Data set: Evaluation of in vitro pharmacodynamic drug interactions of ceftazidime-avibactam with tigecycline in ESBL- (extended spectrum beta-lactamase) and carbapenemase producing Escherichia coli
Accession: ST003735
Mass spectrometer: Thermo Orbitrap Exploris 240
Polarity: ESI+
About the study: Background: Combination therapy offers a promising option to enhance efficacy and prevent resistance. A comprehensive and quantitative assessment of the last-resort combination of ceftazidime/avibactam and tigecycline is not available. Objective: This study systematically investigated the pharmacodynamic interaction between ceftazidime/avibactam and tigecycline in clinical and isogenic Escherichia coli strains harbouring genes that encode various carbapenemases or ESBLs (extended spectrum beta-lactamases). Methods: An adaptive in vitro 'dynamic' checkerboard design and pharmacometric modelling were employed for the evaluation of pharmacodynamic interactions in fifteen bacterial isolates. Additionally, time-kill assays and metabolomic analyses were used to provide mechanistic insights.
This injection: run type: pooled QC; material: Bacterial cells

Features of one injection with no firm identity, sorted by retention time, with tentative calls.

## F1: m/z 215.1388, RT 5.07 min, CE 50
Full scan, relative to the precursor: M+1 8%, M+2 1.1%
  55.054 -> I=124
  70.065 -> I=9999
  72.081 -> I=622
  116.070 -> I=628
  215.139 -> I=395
[M+H]+ of C10H18N2O3; probably H-Pro-Val-OH, CC(C)C(NC(=O)C1CCCN1)C(=O)O or a near isomer. Likely class: Carboxylic acids and derivatives. Confidence 0.78.
Fragment ions: 215.139 precursor; 116.070 C5H10NO2+ (loss of C5H9NO); 72.081 C4H10N+; 70.065 C4H8N+
Chance of each structure for C10H18N2O3 [M+H]+: H-Pro-Val-OH, CC(C)C(NC(=O)C1CCCN1)C(=O)O 78%; not listed 22%

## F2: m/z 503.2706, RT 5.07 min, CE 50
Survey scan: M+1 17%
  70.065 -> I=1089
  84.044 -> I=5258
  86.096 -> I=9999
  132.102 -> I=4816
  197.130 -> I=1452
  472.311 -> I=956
Best ion formula, uncertain: C22H39N4O9+. Confidence 0.74.
Fragment ions: 132.102 C6H14NO2+; 86.096 C5H12N+; 84.044 C4H6NO+; 70.065 C4H8N+

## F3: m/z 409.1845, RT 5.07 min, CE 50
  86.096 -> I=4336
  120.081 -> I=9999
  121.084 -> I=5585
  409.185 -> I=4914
Ion C17H30KN4O5+, likely [M+K]+ of C17H30N4O5; structure open. Another ion of the same compound would help confirm this. Confidence 0.89.
Fragment ions: 409.185 precursor; 120.081 C8H10N+; 86.096 C5H12N+

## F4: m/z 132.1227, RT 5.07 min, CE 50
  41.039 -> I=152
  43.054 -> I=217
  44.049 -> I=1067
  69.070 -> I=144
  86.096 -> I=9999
No confident match or formula. The spectrum may be mixed.

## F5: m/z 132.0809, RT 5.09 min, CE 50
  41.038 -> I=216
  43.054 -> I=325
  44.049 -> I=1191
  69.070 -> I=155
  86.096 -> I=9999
Best ion formula, uncertain: C9H10N+. Possibly formed in the source. Much of the strong signal is not assigned to this ion. The spectrum may be mixed.

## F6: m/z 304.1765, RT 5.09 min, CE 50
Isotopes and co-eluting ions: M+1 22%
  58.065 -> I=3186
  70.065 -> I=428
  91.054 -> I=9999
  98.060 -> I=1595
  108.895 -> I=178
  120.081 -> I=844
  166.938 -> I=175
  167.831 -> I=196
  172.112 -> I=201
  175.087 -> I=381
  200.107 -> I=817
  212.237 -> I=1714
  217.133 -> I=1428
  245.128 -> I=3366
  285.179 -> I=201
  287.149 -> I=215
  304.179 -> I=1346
[M+H]+ of C15H21N5O2; probably N=C(N)NCCCC1NC(=O)C(Cc2ccccc2)NC1=O or a near isomer. Confidence 0.76.
Fragment ions: 304.179 precursor; 245.128 C14H17N2O2+ (loss of CH5N3); 217.133 C13H17N2O+ (loss of C2H5N3O); 200.107 C13H14NO+; 120.081 C8H10N+; 98.060 C5H8NO+; 91.054 C7H7+; 70.065 C4H8N+; 58.065 C3H8N+
Chance of each structure for C15H21N5O2 [M+H]+: N=C(N)NCCCC1NC(=O)C(Cc2ccccc2)NC1=O 76%; not listed 24%

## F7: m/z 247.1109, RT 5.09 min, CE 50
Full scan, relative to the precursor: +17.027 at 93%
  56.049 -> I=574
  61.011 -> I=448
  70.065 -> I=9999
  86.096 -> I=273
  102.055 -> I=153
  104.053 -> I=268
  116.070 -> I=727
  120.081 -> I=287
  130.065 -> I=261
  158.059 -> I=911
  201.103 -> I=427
[M+H]+ of C10H18N2O3S; probably Methionylproline, CSCCC(N)C(=O)N1CCCC1C(=O)O or a near isomer. Confidence 0.73.
Fragment ions: 116.070 C5H10NO2+; 70.065 C4H8N+; 61.011 C2H5S+; 56.049 C3H6N+
Chance of each structure for C10H18N2O3S [M+H]+: Methionylproline, CSCCC(N)C(=O)N1CCCC1C(=O)O 73%; Prolyl-Methionine, CSCCC(NC(=O)C1CCCN1)C(=O)O 4%; not listed 23%

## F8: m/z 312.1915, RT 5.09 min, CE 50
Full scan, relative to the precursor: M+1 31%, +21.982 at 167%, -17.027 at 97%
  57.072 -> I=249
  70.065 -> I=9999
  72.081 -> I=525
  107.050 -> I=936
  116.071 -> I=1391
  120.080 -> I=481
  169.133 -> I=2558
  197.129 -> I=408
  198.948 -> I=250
Tentatively Pro-Val-Pro, CC(C)C(NC(=O)C1CCCN1)C(=O)N1CCCC1C(=O)O or a related isomer (C15H25N3O4, [M+H]+). Confidence 0.64.
Fragment ions: 197.129 C10H17N2O2+; 169.133 C9H17N2O+; 120.080 C8H10N+; 116.071 C5H10NO2+; 107.050 C7H7O+; 72.081 C4H10N+; 70.065 C4H8N+
Chance of each structure for C15H25N3O4 [M+H]+: Pro-Val-Pro, CC(C)C(NC(=O)C1CCCN1)C(=O)N1CCCC1C(=O)O 64%; Val-pro-pro, CC(C)C(N)C(=O)N1CCCC1C(=O)N1CCCC1C(=O)O 6%; not listed 30%

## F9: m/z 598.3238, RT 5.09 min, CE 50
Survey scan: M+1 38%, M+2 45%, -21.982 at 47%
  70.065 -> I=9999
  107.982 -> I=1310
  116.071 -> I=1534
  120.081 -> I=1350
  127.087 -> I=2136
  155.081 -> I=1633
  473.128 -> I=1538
Small ions: 120.081 C8H10N+, 70.065 C4H8N+. Possible markers: 70.065 (proline immonium).

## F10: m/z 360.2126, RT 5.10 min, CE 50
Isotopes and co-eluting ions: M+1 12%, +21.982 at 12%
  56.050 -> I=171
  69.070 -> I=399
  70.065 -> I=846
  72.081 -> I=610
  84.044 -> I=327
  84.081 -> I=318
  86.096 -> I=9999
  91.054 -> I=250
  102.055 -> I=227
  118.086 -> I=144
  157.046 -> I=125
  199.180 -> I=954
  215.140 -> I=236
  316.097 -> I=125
Ion C16H30N3O6+, likely [M+H]+ of C16H29N3O6; structure open. Confidence 0.97.
Fragment ions: 199.180 C11H23N2O+; 86.096 C5H12N+; 72.081 C4H10N+; 70.065 C4H8N+
Chance of each structure for C16H29N3O6 [M+H]+: Ile-Ile-Asp, CCC(C)C(N)C(=O)NC(C(=O)NC(CC(=O)O)C(=O)O)C(C)CC 11%; Ile-Leu-Asp, CCC(C)C(N)C(=O)NC(CC(C)C)C(=O)NC(CC(=O)O)C(=O)O 9%; Leu-Ile-Asp, CCC(C)C(NC(=O)C(N)CC(C)C)C(=O)NC(CC(=O)O)C(=O)O 8%; Leu-Leu-Asp, CC(C)CC(N)C(=O)NC(CC(C)C)C(=O)NC(CC(=O)O)C(=O)O 6%; not listed 66%

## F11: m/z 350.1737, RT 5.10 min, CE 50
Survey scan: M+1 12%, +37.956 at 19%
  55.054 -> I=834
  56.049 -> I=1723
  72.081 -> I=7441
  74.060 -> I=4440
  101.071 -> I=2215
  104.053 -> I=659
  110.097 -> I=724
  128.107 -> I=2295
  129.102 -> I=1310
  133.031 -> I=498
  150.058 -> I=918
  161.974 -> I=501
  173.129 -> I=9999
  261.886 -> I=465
Tentatively Thr-Val-Met, CSCCC(NC(=O)C(NC(=O)C(N)C(C)O)C(C)C)C(=O)O or a related isomer (C14H27N3O5S, [M+H]+). Confidence 0.68.
Fragment ions: 173.129 C8H17N2O2+; 150.058 C5H12NO2S+; 133.031 C5H9O2S+; 129.102 C6H13N2O+; 128.107 C7H14NO+; 110.097 C7H12N+; 104.053 C4H10NS+; 101.071 C4H9N2O+; 74.060 C3H8NO+; 72.081 C4H10N+; 56.049 C3H6N+; 55.054 C4H7+
Chance of each structure for C14H27N3O5S [M+H]+: Thr-Val-Met, CSCCC(NC(=O)C(NC(=O)C(N)C(C)O)C(C)C)C(=O)O 68%; Val-Thr-Met, CSCCC(NC(=O)C(NC(=O)C(N)C(C)C)C(C)O)C(=O)O 5%; not listed 27%

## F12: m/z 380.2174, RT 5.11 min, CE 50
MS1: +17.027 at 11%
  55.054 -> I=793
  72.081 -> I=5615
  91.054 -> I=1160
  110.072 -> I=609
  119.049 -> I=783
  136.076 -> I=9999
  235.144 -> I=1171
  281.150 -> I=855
Tentatively Tyr-Val-Val, CC(C)C(NC(=O)C(NC(=O)C(N)Cc1ccc(O)cc1)C(C)C)C(=O)O or a related isomer (C19H29N3O5, [M+H]+). Confidence 0.52.
Fragment ions: 281.150 C14H21N2O4+ (loss of C5H9NO); 235.144 C13H19N2O2+; 136.076 C8H10NO+; 119.049 C8H7O+; 110.072 C5H8N3+; 91.054 C7H7+; 72.081 C4H10N+; 55.054 C4H7+
Chance of each structure for C19H29N3O5 [M+H]+: Val-tyr-val, CC(C)C(N)C(=O)NC(Cc1ccc(O)cc1)C(=O)NC(C(=O)O)C(C)C 23%; Tyr-Val-Val, CC(C)C(NC(=O)C(NC(=O)C(N)Cc1ccc(O)cc1)C(C)C)C(=O)O 7%; not listed 70%

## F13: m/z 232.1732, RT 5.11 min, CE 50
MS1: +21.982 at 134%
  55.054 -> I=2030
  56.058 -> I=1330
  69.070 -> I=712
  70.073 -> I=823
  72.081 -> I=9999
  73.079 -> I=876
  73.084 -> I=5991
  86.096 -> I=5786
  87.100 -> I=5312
Tentatively ValylIsoleucine, CCC(C)C(NC(=O)C(N)C(C)C)C(=O)O or a related isomer (C11H22N2O3, [M+H]+). What was isolated is the M+1 isotope of that ion. Confidence 0.51.

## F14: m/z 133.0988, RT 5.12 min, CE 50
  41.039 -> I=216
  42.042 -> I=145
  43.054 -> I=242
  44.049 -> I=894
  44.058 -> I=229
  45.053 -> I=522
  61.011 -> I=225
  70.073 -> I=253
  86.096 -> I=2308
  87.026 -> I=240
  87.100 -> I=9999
Small ions: 86.096 C5H12N+, 44.049 C2H6N+. Possible markers: 86.096 (leucine or isoleucine immonium). The spectrum may be mixed.

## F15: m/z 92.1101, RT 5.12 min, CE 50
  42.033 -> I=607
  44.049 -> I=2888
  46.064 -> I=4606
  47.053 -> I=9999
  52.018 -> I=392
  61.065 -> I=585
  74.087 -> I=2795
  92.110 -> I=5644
Precursor loses C2H7N to 47.053.

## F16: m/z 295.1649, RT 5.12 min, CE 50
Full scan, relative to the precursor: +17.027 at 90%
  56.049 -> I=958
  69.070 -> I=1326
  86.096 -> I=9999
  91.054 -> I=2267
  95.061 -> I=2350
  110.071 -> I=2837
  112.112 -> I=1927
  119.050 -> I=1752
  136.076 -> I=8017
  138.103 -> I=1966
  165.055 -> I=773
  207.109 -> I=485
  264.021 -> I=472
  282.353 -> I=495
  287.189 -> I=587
Tentatively H-Tyr-Ile-OH, CCC(C)C(NC(=O)C(N)Cc1ccc(O)cc1)C(=O)O or a related isomer (C15H22N2O4, [M+H]+). Confidence 0.61.
Fragment ions: 165.055 C9H9O3+; 136.076 C8H10NO+; 119.050 C8H7O+; 112.112 C7H14N+; 95.061 C5H7N2+; 91.054 C7H7+; 86.096 C5H12N+; 69.070 C5H9+; 56.049 C3H6N+
Chance of each structure for C15H22N2O4 [M+H]+: H-Tyr-Ile-OH, CCC(C)C(NC(=O)C(N)Cc1ccc(O)cc1)C(=O)O 25%; H-Tyr-Leu-OH, CC(C)CC(NC(=O)C(N)Cc1ccc(O)cc1)C(=O)O 7%; not listed 68%

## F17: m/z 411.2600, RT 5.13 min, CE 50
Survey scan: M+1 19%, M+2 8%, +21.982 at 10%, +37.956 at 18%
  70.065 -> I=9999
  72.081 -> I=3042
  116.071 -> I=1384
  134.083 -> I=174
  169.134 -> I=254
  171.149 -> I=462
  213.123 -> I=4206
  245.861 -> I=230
Tentatively CC(C)C(N)C(=O)NC(C(=O)N1CCCC1C(=O)N1CCCC1C(=O)O)C(C)C or a related isomer (C20H34N4O5, [M+H]+). Confidence 0.53.
Fragment ions: 213.123 C10H17N2O3+; 171.149 C9H19N2O+; 116.071 C5H10NO2+; 72.081 C4H10N+; 70.065 C4H8N+
Chance of each structure for C20H34N4O5 [M+H]+: CC(C)C(N)C(=O)NC(C(=O)N1CCCC1C(=O)N1CCCC1C(=O)O)C(C)C 49%; not listed 51%

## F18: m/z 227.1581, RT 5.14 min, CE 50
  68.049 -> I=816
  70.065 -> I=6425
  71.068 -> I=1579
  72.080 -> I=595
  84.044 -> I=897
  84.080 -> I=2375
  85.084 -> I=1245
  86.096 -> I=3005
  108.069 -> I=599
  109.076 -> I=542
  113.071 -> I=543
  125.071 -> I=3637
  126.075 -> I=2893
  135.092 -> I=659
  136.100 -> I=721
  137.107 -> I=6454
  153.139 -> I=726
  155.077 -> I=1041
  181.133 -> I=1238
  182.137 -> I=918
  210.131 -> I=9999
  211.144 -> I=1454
Ion C11H20N3O2+, likely [M+H]+ of C11H19N3O2; structure open. What was isolated is the M+1 isotope of that ion. Confidence 0.77. The spectrum may be mixed.

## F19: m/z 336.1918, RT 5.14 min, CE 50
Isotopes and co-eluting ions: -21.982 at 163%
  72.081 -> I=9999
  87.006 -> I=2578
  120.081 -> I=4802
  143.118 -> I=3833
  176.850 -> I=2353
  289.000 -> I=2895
Ion C17H26N3O4+, likely [M+H]+ of C17H25N3O4; structure open. Confidence 0.96.
Fragment ions: 143.118 C7H15N2O+; 120.081 C8H10N+; 72.081 C4H10N+
Chance of each structure for C17H25N3O4 [M+H]+: Ala-Val-Phe, CC(N)C(=O)NC(C(=O)NC(Cc1ccccc1)C(=O)O)C(C)C 24%; Val-Ala-Phe, CC(NC(=O)C(N)C(C)C)C(=O)NC(Cc1ccccc1)C(=O)O 22%; not listed 54%

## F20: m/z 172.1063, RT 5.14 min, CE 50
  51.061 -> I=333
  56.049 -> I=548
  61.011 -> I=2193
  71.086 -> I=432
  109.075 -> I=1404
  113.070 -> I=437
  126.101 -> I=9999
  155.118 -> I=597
Precursor loses CH2O2 to 126.101. Small ions: 56.049 C3H6N+.

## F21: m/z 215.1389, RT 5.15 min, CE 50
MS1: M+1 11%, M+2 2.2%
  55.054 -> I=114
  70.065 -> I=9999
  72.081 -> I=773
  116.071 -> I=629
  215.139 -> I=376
[M+H]+ of C10H18N2O3; probably H-Pro-Val-OH, CC(C)C(NC(=O)C1CCCN1)C(=O)O or a near isomer. Confidence 0.78.
Fragment ions: 215.139 precursor; 116.071 C5H10NO2+ (loss of C5H9NO); 72.081 C4H10N+; 70.065 C4H8N+
Chance of each structure for C10H18N2O3 [M+H]+: H-Pro-Val-OH, CC(C)C(NC(=O)C1CCCN1)C(=O)O 78%; not listed 22%

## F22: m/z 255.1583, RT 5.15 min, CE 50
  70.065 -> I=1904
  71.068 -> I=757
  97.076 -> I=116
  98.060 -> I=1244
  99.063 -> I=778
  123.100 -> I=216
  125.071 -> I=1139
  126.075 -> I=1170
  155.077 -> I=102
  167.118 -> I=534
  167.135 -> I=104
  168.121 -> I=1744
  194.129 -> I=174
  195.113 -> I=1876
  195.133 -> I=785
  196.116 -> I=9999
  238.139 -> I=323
Small ions: 70.065 C4H8N+. Possible markers: 70.065 (proline immonium). The spectrum may be mixed.
